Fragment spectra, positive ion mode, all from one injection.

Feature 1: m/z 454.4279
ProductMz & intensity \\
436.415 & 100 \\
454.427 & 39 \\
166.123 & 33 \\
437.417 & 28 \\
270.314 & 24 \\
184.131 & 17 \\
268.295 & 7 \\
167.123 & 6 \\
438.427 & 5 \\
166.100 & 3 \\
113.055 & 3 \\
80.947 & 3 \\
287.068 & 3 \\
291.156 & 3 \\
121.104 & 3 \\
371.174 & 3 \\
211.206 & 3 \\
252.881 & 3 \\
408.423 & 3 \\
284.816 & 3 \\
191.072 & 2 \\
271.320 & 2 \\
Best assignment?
[M+H]+ of C28H55NO3; a weak lead is 10-(octadecylamino)-10-oxodecanoic acid, CCCCCCCCCCCCCCCCCCNC(=O)CCCCCCCCC(=O)O or something close to it. Class: Fatty Acyls. (p = 0.64). Observed at 353 s.
Possible structures for C28H55NO3 [M+H]+ (probability): 10-(octadecylamino)-10-oxodecanoic acid, CCCCCCCCCCCCCCCCCCNC(=O)CCCCCCCCC(=O)O, p=64%; other, p=36%
Fragment ions: 454.427 precursor; 436.415 C28H54NO2+ loss of H2O; 270.314 C18H40N+ loss of C10H16O3; 166.123 C10H16NO+

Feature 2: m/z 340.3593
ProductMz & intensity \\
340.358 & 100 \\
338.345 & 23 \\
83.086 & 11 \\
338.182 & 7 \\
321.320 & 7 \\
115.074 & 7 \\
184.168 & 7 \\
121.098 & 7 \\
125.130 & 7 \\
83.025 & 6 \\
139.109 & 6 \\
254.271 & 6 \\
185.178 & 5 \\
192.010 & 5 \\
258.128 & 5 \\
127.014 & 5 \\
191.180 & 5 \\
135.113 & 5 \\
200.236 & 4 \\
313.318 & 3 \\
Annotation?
Best ion formula, uncertain: C22H46NO+. A better scan would help confirm this. Observed at 381 s.

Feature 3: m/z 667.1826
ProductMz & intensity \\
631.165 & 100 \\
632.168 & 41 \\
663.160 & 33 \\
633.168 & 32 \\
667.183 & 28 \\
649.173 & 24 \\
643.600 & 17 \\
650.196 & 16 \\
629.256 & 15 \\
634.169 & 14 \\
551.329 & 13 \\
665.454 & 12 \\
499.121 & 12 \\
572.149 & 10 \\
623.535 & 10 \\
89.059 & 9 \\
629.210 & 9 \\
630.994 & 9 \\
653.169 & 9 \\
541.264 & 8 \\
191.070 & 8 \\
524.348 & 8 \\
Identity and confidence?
Neutral losses: H2O to 649.173, 2 H2O to 631.165. By mass alone: 89.059 C4H9O2+. Observed at 349 s.

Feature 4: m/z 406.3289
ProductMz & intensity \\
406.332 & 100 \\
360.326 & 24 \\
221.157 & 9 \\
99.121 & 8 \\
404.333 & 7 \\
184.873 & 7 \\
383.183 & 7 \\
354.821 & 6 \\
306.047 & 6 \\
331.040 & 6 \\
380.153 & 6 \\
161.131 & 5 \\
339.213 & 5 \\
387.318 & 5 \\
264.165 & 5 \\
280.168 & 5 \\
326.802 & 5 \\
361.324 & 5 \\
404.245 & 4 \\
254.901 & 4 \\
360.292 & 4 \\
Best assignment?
Best ion formula, uncertain: C25H44NO3+. A better scan would help confirm this. Observed at 329 s.

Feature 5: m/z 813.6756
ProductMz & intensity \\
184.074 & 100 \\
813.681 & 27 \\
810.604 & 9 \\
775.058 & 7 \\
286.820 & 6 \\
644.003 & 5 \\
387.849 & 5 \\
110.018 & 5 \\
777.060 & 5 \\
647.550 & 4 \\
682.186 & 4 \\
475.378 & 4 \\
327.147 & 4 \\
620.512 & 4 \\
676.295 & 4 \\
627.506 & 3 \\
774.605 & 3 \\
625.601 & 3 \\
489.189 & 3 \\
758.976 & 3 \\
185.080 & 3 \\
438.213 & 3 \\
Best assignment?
Tentatively the lipid SM 42:2;O2 (C47H93N2O6P, [M+H]+). A better scan would help confirm this. (p = 0.65). Observed at 351 s.
Fragment ions: 813.681 precursor; 647.550 C36H76N2O5P+ loss of C11H18O

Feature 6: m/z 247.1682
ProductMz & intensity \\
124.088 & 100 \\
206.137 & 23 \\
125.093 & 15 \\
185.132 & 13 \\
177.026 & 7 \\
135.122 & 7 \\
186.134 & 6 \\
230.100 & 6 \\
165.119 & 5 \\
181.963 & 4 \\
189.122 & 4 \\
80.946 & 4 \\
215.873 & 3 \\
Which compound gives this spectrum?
The ion is C12H19N6+. A better scan would help confirm this. (p = 0.92). Observed at 339 s.
Fragment ions: 124.088 C6H10N3+ loss of C6H9N3

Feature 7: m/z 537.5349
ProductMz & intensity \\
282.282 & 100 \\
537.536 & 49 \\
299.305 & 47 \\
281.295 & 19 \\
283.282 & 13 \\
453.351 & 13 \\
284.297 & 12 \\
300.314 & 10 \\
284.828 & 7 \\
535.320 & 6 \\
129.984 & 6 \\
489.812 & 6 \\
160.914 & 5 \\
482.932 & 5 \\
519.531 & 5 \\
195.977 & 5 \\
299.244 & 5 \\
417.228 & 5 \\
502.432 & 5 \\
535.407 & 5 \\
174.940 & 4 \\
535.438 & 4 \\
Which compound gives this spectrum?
Best ion formula, uncertain: C34H69N2O2+. (p = 0.52). Observed at 360 s.
Possible structures for C34H68N2O2 [M+H]+ (probability): N-[2-(hexadecanoylamino)ethyl]hexadecanamide, CCCCCCCCCCCCCCCC(=O)NCCNC(=O)CCCCCCCCCCCCCCC, p=21%; other, p=79%
Fragment ions: 537.536 precursor; 519.531 C34H67N2O+ loss of H2O; 299.305 C18H39N2O+; 284.297 C18H38NO+; 282.282 C18H36NO+; 281.295 C18H37N2+

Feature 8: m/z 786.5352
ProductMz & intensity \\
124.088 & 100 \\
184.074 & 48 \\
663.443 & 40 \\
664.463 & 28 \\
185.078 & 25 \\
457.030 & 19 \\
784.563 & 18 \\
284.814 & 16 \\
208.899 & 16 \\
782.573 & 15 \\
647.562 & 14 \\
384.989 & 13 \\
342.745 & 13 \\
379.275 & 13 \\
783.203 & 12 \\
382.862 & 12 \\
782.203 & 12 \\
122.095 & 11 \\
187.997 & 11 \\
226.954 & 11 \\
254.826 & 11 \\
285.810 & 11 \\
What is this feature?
Best ion formula, uncertain: C42H77NO10P+. A better scan would help confirm this. Observed at 379 s.

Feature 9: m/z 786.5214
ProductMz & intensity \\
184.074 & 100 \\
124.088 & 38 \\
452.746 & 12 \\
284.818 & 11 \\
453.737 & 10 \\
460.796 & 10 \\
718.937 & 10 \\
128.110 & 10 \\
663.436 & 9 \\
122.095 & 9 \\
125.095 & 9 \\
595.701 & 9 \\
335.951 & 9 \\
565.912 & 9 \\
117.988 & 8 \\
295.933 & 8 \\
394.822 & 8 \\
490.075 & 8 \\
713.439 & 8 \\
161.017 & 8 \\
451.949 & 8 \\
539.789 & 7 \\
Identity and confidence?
Best ion formula, uncertain: C42H77NO10P+. A better scan would help confirm this. (p = 0.74). Observed at 375 s.
Fragment ions: 713.439 C38H66O10P+ loss of C4H11N; 125.095 C8H13O+; 122.095 C8H12N+

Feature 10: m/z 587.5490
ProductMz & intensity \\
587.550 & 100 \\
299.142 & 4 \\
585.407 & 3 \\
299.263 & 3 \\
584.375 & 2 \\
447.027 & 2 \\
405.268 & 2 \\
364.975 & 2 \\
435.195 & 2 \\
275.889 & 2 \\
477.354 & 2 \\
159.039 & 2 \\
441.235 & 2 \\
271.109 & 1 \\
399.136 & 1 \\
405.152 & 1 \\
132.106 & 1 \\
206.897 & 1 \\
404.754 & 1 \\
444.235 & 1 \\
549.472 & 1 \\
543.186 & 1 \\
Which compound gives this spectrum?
The ion is C36H72N2NaO2+. This ion alone may not settle the call. Observed at 327 s.

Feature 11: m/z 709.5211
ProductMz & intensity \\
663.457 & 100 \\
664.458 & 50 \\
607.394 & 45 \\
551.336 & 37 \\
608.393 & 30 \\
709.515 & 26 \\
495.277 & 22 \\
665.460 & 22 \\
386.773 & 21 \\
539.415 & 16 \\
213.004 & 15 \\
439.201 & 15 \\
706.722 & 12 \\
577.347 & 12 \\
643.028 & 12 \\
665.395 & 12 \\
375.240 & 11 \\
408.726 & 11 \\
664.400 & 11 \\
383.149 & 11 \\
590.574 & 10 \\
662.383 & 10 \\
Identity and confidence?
Best ion formula, uncertain: C41H74O7P+. This ion alone may not settle the call. Much of the strong signal is not assigned to this ion. Observed at 381 s.

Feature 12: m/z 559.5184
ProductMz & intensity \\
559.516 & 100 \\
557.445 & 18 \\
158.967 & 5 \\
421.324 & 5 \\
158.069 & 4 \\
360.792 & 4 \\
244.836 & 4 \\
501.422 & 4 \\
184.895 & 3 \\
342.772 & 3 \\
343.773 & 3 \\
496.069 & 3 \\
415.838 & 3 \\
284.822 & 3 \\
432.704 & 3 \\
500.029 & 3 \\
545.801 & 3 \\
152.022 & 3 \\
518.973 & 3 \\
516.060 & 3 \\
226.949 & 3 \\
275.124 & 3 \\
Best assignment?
Best ion formula, uncertain: C34H68N2NaO2+. This ion alone may not settle the call. Observed at 361 s.

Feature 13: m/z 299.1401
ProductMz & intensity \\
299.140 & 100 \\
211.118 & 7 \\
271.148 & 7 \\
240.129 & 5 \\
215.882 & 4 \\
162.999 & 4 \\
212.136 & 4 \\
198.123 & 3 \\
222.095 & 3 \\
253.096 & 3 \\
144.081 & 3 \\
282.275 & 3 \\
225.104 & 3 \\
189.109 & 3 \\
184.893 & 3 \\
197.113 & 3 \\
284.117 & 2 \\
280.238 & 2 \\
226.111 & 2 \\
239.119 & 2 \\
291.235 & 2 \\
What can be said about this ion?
Best ion formula, uncertain: C17H19N2O3+. A better scan would help confirm this. Observed at 347 s.

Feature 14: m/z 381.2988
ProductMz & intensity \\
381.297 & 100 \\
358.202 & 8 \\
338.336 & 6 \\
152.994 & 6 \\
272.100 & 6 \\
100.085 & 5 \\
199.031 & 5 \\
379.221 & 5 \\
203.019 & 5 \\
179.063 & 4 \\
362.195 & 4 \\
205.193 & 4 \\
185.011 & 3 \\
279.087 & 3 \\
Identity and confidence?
The ion is C21H42NaO4+. This ion alone may not settle the call. Observed at 332 s.

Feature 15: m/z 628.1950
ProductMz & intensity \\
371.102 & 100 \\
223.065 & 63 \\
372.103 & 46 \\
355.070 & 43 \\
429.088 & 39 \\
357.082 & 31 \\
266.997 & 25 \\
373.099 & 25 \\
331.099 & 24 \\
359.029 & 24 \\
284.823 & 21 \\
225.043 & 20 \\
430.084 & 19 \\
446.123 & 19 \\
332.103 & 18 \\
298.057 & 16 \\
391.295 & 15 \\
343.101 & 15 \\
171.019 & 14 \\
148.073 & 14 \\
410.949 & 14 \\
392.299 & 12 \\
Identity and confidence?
Best ion formula, uncertain: C27H34NO16+. A better scan would help confirm this. (p = 0.78). Observed at 345 s.
Fragment ions: 446.123 C25H20NO7+ loss of C2H14O9; 430.084 C13H20NO15+ loss of C14H14O; 429.088 C14H21O15+ loss of C13H13NO; 373.099 C12H21O13+; 357.082 C15H17O10+; 343.101 C15H19O9+; 298.057 C12H12NO8+; 266.997 C7H7O11+

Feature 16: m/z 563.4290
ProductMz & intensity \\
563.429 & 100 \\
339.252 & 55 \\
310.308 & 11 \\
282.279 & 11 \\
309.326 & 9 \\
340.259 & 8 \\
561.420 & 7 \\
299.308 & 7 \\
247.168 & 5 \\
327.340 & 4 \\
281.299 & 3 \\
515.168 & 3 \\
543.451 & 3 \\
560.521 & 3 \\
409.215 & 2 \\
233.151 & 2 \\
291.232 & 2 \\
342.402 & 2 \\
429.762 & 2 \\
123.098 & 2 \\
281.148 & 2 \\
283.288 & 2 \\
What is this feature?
Likely formula C32H60O6 ([M+Na]+, ion C32H60NaO6+). A better scan would help confirm this. (p = 0.71). Observed at 329 s.

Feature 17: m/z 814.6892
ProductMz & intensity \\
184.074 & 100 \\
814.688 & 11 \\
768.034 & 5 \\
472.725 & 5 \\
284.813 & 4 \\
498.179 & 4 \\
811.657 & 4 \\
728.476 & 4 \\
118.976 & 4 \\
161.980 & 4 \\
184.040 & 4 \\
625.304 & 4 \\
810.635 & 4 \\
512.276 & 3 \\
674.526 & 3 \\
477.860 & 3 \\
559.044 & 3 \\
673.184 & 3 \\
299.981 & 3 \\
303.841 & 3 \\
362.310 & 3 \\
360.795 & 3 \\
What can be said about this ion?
Best ion formula, uncertain: C47H94N2O6P+. What was isolated is the M+1 isotope of that ion. (p = 0.54). Observed at 353 s.

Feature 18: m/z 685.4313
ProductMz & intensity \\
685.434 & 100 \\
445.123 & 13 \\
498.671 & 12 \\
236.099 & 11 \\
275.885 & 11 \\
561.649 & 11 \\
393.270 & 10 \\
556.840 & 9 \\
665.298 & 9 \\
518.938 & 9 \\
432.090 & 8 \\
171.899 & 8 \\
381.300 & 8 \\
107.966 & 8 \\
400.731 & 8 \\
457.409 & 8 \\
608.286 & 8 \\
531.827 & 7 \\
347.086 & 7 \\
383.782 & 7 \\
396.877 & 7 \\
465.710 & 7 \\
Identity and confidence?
Best ion formula, uncertain: C42H63NaO4P+. This ion alone may not settle the call. Observed at 369 s.

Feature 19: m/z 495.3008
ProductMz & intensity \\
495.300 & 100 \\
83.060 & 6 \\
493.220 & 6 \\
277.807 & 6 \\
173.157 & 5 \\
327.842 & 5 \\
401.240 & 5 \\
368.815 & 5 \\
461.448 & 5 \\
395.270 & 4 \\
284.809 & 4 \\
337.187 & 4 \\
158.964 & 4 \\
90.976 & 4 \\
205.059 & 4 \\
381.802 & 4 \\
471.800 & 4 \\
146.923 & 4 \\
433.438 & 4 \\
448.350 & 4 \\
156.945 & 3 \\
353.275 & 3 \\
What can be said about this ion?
The ion is C29H45NaO3P+. This ion alone may not settle the call. Observed at 355 s.

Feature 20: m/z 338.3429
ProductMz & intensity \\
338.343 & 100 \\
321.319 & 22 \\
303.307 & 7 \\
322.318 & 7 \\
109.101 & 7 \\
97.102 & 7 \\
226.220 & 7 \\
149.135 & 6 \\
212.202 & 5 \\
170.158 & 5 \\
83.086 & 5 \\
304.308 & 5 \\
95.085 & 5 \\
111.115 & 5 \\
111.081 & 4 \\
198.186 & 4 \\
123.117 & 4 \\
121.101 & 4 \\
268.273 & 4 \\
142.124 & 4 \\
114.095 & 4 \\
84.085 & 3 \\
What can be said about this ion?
Likely the lipid FA 22:1 amide (C22H43NO, [M+H]+). (p = 0.76). Observed at 355 s.
Fragment ions: 338.343 precursor; 321.319 C22H41O+ loss of NH3; 303.307 C22H39+ loss of H2O + NH3; 212.202 C13H26NO+ loss of C9H18; 198.186 C12H24NO+ loss of C10H20; 142.124 C8H16NO+ loss of C14H28; 123.117 C9H15+; 121.101 C9H13+; 111.115 C8H15+; 111.081 C7H11O+; 109.101 C8H13+; 97.102 C7H13+; 95.085 C7H11+; 83.086 C6H11+

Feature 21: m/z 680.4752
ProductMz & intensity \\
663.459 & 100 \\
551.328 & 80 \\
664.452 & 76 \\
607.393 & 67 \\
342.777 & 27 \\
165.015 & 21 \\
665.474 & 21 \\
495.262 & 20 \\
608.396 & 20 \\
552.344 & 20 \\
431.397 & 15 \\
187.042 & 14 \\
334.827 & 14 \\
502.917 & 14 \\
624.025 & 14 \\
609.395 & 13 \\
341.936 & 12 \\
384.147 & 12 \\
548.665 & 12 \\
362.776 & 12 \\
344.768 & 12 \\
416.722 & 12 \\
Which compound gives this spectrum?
Best ion formula, uncertain: C42H67NO4P+. A better scan would help confirm this. (p = 0.75). Observed at 375 s.
Fragment ions: 664.452 C41H63NO4P+ loss of CH4; 663.459 C42H64O4P+ loss of NH3; 607.393 C38H56O4P+ loss of C4H11N; 551.328 C34H48O4P+ loss of C8H19N; 495.262 C30H40O4P+ loss of C12H27N

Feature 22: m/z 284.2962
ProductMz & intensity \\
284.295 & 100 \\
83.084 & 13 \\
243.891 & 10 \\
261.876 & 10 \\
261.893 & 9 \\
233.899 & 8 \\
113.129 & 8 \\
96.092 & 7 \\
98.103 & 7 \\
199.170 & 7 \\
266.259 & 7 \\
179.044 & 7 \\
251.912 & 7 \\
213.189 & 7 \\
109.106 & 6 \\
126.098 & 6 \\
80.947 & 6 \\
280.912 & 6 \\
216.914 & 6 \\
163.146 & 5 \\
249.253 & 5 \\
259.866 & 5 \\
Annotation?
Best ion formula, uncertain: C18H38NO+. Observed at 331 s.

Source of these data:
Source: Homo sapiens
Mass spectrometer: maXis
Preparation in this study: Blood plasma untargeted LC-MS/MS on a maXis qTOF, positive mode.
Study design: Human blood plasma was collected over time after a dose of probe drugs (omeprazole, dextromethorphan, caffeine, midazolam) before and after antibiotic treatment to test how the gut microbiome affects drug metabolism. The data also serve to test ion identity networking.
Clinical group: before antibiotics
Method: LC-MS/MS positive mode maXis
Treatment: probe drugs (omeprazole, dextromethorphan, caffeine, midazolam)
Time: 060 min after dosing
Material: blood plasma
Data set: INN - Drug Metabolism Blood
Accession: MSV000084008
